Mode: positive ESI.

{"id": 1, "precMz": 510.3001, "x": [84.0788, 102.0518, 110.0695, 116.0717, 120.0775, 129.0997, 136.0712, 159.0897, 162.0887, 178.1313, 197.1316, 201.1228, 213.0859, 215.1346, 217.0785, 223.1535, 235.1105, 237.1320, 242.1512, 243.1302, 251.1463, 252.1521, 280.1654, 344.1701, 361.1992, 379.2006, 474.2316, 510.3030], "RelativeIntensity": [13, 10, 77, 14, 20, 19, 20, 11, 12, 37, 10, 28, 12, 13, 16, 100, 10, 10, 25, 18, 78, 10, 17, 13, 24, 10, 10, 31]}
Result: Likely formula C23H39N7O6 ([M+H]+, ion C23H40N7O6+). Confidence 0.85. Retention 191 s.
Annotated peaks: 510.3030 C23H40N7O6+ precursor; 344.1701 C19H24N2O4+•; 242.1512 C16H20NO+; 235.1105 C17H15O+; 223.1535 C11H19N4O+; 201.1228 C12H15N3+•; 197.1316 C15H17+; 178.1313 C10H16N3+; 159.0897 C10H11N2+; 136.0712 C3H10N3O3+; 110.0695 C5H8N3+

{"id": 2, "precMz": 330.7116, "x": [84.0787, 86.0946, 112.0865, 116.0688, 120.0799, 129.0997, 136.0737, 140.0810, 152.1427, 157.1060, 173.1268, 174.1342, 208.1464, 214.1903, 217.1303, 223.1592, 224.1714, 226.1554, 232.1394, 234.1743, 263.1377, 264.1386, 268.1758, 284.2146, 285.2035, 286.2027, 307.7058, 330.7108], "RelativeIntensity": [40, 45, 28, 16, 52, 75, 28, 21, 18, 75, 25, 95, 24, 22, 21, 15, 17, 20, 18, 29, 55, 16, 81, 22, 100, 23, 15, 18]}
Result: Fragments with one fitting formula: 120.0799 C8H10N+, 116.0688 C5H10NO2+, 86.0946 C5H12N+. No formula scored well. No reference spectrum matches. Retention 191 s.

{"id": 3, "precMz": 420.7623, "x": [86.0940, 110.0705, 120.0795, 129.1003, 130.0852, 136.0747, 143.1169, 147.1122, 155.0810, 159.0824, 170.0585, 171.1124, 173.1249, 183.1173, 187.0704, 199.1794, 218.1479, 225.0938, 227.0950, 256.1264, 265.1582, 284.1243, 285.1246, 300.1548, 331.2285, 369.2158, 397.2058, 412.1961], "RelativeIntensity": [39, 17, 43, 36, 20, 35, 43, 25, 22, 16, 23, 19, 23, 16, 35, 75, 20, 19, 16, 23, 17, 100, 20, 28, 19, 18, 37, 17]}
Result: Fragments with one fitting formula: 143.1169 C7H15N2O+, 136.0747 C8H10NO+, 120.0795 C8H10N+. No formula scored well. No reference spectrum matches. Retention 194 s.

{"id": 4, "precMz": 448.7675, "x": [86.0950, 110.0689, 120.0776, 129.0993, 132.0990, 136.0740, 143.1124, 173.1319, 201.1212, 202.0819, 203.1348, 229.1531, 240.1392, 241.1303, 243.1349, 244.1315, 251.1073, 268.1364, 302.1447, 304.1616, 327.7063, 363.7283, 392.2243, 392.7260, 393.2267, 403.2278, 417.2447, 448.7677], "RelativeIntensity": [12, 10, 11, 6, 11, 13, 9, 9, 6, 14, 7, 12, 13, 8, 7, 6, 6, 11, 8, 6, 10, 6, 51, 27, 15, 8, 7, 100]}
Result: Fragments with one fitting formula: 173.1319 C13H17+, 86.0950 C5H12N+. No formula scored well. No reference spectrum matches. Retention 201 s.

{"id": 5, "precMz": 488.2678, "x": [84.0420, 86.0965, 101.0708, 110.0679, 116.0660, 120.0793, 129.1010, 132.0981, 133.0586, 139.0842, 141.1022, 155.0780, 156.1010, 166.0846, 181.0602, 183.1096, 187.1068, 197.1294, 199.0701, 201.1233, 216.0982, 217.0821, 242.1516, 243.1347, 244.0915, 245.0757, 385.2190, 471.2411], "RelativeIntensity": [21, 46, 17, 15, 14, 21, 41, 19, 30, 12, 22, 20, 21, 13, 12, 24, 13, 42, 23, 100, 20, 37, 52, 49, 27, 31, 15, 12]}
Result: Likely formula C21H37N5O8 ([M+H]+, ion C21H38N5O8+). Confidence 0.81. Retention 204 s.
Annotated peaks: 471.2411 C21H35N4O8+ (NH3 lost); 245.0757 C9H13N2O6+; 243.1347 C16H19O2+; 242.1516 C16H20NO+; 217.0821 C11H11N3O2+•; 201.1233 C12H15N3+•; 199.0701 C8H11N2O4+; 197.1294 C15H17+; 187.1068 C8H15N2O3+; 183.1096 C7H13N5O+•; 181.0602 C8H9N2O3+; 166.0846 C9H12NO2+; 156.1010 C8H14NO2+; 155.0780 C5H9N5O+•; 133.0586 C4H9N2O3+; 129.1010 C6H13N2O+; 120.0793 C8H10N+; 101.0708 C4H9N2O+; 86.0965 C5H12N+

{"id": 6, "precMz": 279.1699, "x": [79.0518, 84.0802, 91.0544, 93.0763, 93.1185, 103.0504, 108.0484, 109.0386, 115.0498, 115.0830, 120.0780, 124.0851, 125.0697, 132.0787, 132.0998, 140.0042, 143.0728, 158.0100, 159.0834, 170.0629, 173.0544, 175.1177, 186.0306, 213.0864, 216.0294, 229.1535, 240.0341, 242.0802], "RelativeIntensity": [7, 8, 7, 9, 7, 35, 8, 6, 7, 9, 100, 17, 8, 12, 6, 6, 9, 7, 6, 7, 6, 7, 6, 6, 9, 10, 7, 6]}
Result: Likely formula C15H22N2O3 ([M+H]+, ion C15H23N2O3+). Likely class: Carboxylic acids and derivatives. Confidence 0.87. Retention 193 s.
Annotated peaks: 229.1535 C11H21N2O3+ (C4H2 lost); 132.0998 C6H14NO2+; 132.0787 C9H10N+; 125.0697 C6H9N2O+; 115.0498 C4H7N2O2+; 109.0386 C5H5N2O+; 91.0544 C7H7+; 84.0802 C5H10N+

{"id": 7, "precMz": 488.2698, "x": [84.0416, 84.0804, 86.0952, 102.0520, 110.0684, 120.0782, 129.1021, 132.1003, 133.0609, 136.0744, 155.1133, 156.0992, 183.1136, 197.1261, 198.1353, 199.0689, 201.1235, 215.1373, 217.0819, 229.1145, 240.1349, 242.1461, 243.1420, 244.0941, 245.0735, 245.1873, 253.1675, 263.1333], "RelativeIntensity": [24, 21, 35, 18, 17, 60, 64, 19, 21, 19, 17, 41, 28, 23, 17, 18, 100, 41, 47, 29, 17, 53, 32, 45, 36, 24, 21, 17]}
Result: Likely formula C21H37N5O8 ([M+H]+, ion C21H38N5O8+). Confidence 0.80. Retention 202 s.
Annotated peaks: 263.1333 C9H19N4O5+; 253.1675 C17H21N2+; 245.1873 C17H25O+; 245.0735 C9H13N2O6+; 244.0941 C14H14NO3+; 243.1420 C10H19N4O3+; 242.1461 C11H20N3O3+; 240.1349 C16H18NO+; 217.0819 C11H11N3O2+•; 215.1373 C10H19N2O3+; 201.1235 C12H15N3+•; 199.0689 C8H11N2O4+; 197.1261 C10H17N2O2+; 136.0744 C8H10NO+; 132.1003 C6H14NO2+; 86.0952 C5H12N+; 84.0804 C5H10N+

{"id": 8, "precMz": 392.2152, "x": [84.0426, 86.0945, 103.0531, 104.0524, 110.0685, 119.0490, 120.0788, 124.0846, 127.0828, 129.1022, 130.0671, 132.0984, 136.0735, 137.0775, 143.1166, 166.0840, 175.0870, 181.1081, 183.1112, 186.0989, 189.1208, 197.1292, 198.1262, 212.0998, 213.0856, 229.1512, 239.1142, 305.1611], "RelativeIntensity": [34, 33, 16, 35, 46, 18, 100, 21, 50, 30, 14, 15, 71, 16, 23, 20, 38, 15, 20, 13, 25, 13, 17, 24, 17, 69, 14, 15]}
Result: Likely formula C20H29N3O5 ([M+H]+, ion C20H30N3O5+). This scan alone may not settle the call. Confidence 0.75. Retention 191 s.
Candidates for C20H29N3O5 [M+H]+, with the chance of each: Tyr-Pro-Ile, CCC(C)C(NC(=O)C1CCCN1C(=O)C(N)Cc1ccc(O)cc1)C(=O)O (15%); Tyr-Pro-Leu, CC(C)CC(NC(=O)C1CCCN1C(=O)C(N)Cc1ccc(O)cc1)C(=O)O (8%); other (77%)
Annotated peaks: 239.1142 C12H17NO4+•; 229.1512 C11H21N2O3+; 213.0856 C9H13N2O4+; 212.0998 C9H14N3O3+; 198.1262 C14H16N+; 197.1292 C15H17+; 189.1208 C8H17N2O3+; 183.1112 C9H15N2O2+; 181.1081 C10H15NO2+•; 166.0840 C9H12NO2+; 143.1166 C7H15N2O+; 136.0735 C8H10NO+; 124.0846 C6H10N3+; 120.0788 C8H10N+; 119.0490 C8H7O+; 103.0531 C8H7+; 86.0945 C5H12N+; 84.0426 C4H6NO+

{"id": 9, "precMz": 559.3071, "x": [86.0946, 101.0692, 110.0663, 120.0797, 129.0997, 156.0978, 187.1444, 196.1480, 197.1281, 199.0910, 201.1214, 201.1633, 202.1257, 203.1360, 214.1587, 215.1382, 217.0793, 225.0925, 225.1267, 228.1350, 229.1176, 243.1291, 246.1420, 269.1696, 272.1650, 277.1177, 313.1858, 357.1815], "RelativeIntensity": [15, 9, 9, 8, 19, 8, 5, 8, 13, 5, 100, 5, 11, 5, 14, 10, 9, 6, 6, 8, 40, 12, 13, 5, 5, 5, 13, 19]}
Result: Ion formula probably C24H43N6O9+. Confidence 0.75. Retention 197 s.
Annotated peaks: 246.1420 C10H20N3O4+; 243.1291 C6H19N4O6+; 229.1176 C11H13N6+; 228.1350 C15H18NO+; 217.0793 C8H13N2O5+; 215.1382 C10H19N2O3+; 203.1360 C9H19N2O3+; 201.1214 C9H17N2O3+; 120.0797 C8H10N+; 101.0692 C4H9N2O+; 86.0946 C5H12N+

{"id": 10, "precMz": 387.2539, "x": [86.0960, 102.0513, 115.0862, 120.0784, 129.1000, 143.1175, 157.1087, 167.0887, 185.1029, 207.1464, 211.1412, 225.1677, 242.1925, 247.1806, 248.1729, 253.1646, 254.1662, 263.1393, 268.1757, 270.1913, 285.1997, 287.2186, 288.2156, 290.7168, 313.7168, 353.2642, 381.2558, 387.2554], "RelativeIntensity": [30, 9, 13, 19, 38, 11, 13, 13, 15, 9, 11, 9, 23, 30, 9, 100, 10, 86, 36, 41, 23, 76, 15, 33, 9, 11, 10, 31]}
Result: Mass differences fit H2S to 353.2642. Fragments with one fitting formula: 143.1175 C7H15N2O+, 115.0862 C5H11N2O+, 86.0960 C5H12N+. No formula scored well. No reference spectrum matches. Retention 203 s.

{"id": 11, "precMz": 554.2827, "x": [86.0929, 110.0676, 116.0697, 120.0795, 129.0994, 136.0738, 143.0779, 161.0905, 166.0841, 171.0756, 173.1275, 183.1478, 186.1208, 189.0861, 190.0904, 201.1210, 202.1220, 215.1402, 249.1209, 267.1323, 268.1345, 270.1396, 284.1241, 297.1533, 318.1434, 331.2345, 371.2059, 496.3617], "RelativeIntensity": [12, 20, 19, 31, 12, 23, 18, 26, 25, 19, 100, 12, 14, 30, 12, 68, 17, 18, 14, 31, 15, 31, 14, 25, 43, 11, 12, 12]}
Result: Likely formula C25H39N5O9 ([M+H]+, ion C25H40N5O9+). Confidence 0.78. Retention 204 s.
Annotated peaks: 331.2345 C20H31N2O2+; 284.1241 C17H18NO3+; 267.1323 C13H19N2O4+; 249.1209 C13H17N2O3+; 215.1402 C15H19O+; 201.1210 C9H17N2O3+; 189.0861 C7H13N2O4+; 186.1208 C8H16N3O2+; 183.1478 C10H19N2O+; 173.1275 C8H17N2O2+; 171.0756 C7H11N2O3+; 166.0841 C9H12NO2+; 161.0905 C6H13N2O3+; 136.0738 C8H10NO+; 120.0795 C8H10N+; 116.0697 C5H10NO2+

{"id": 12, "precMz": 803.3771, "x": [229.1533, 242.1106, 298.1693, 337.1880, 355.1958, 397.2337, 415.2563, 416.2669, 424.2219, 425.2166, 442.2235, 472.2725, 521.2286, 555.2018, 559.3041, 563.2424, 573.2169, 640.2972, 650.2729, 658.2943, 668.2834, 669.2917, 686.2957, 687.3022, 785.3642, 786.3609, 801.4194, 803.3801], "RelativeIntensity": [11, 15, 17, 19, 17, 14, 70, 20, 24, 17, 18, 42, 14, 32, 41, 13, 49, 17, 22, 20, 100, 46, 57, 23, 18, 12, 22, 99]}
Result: Mass differences fit H2O to 785.3642. No formula scored well. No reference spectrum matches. Retention 191 s.

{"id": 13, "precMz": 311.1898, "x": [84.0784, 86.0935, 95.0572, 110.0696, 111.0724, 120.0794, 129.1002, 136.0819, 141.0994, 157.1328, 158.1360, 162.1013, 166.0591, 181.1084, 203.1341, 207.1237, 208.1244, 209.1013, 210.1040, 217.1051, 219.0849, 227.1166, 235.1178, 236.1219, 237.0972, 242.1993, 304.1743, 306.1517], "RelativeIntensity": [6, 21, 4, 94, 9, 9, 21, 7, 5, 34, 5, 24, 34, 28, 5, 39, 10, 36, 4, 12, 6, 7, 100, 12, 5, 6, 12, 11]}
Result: Fragments with one fitting formula: 157.1328 C8H17N2O+, 120.0794 C8H10N+, 110.0696 C5H8N3+. No formula scored well. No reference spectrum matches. Retention 194 s.

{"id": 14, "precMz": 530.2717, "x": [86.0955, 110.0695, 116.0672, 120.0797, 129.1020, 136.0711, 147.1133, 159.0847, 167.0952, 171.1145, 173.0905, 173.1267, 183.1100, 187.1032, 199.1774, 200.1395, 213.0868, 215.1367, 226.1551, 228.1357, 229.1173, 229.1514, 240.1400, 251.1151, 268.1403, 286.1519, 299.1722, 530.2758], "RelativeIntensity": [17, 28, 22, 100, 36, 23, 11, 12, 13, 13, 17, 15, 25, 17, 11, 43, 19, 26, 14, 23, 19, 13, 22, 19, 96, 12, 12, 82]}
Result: Fragments with one fitting formula: 171.1145 C13H15+, 129.1020 C6H13N2O+, 120.0797 C8H10N+, 110.0695 C5H8N3+, 86.0955 C5H12N+. No formula scored well. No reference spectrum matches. Retention 201 s.

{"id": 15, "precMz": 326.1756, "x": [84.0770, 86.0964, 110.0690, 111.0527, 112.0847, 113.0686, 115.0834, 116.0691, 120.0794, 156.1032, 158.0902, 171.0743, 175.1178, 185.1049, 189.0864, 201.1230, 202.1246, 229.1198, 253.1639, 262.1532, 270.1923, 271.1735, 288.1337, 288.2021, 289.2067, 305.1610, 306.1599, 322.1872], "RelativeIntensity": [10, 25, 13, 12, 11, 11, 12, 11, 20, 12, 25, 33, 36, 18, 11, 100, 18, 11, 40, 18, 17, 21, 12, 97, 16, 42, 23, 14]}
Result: Fragments with one fitting formula: 171.0743 C7H11N2O3+, 158.0902 C6H12N3O2+, 120.0794 C8H10N+, 116.0691 C5H10NO2+, 86.0964 C5H12N+. No formula scored well. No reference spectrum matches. Retention 203 s.

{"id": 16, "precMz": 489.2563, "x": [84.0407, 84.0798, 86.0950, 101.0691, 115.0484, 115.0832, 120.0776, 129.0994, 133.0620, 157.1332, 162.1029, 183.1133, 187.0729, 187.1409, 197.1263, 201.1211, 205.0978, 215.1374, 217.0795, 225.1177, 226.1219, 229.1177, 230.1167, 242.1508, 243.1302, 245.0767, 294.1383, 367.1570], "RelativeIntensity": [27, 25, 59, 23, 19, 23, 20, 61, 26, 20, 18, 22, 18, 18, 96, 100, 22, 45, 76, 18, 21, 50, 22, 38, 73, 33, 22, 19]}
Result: Fragments with one fitting formula: 115.0484 C4H7N2O2+, 101.0691 C4H9N2O+, 86.0950 C5H12N+, 84.0798 C5H10N+. No formula scored well. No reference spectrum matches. Retention 196 s.

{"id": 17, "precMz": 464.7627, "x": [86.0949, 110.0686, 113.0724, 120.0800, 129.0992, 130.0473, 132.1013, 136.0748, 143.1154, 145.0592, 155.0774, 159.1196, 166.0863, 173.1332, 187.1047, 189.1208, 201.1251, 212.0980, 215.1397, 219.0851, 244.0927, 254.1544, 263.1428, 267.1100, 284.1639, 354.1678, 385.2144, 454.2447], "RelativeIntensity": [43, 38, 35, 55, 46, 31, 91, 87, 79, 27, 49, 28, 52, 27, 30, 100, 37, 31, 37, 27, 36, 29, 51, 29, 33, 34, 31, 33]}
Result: Fragments with one fitting formula: 145.0592 C5H9N2O3+, 136.0748 C8H10NO+, 132.1013 C6H14NO2+, 120.0800 C8H10N+, 86.0949 C5H12N+. No formula scored well. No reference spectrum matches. Retention 195 s.

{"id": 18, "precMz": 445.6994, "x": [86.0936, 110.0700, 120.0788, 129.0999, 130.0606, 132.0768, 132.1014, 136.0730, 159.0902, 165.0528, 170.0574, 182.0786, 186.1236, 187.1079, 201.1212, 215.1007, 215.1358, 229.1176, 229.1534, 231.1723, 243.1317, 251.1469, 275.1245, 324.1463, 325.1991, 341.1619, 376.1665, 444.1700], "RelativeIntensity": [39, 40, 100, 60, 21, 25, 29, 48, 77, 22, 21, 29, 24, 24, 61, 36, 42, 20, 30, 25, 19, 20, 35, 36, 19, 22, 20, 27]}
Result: Fragments with one fitting formula: 159.0902 C10H11N2+, 132.1014 C6H14NO2+. No formula scored well. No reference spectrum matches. Retention 196 s.

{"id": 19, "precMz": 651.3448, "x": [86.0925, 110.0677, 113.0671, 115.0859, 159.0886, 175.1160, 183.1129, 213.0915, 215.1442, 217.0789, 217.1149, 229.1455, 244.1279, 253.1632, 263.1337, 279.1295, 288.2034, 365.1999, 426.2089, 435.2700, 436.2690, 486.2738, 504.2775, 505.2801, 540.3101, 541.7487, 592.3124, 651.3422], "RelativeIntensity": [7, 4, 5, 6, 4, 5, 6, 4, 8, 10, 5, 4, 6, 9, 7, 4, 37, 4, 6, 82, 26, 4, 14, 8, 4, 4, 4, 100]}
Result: Likely formula C29H46N8O9 ([M+H]+, ion C29H47N8O9+). This scan alone may not settle the call. Confidence 0.78. Retention 204 s.
Annotated peaks: 651.3422 C29H47N8O9+ precursor; 504.2775 C25H38N5O6+; 486.2738 C23H40N3O8+; 436.2690 C25H34N5O2+; 288.2034 C17H26N3O+; 217.0789 C8H13N2O5+; 115.0859 C5H11N2O+

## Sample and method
Source: Homo sapiens
Acquired on: maXis
Preparation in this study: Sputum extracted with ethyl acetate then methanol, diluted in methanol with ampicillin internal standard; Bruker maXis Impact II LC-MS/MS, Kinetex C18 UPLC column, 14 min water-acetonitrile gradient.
Material: sputum
Extract: ethyl acetate and methanol
Clinical group: cystic fibrosis
Method: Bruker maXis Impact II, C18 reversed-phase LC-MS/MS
Project: Longitudinal CF Sputum Samples
Repository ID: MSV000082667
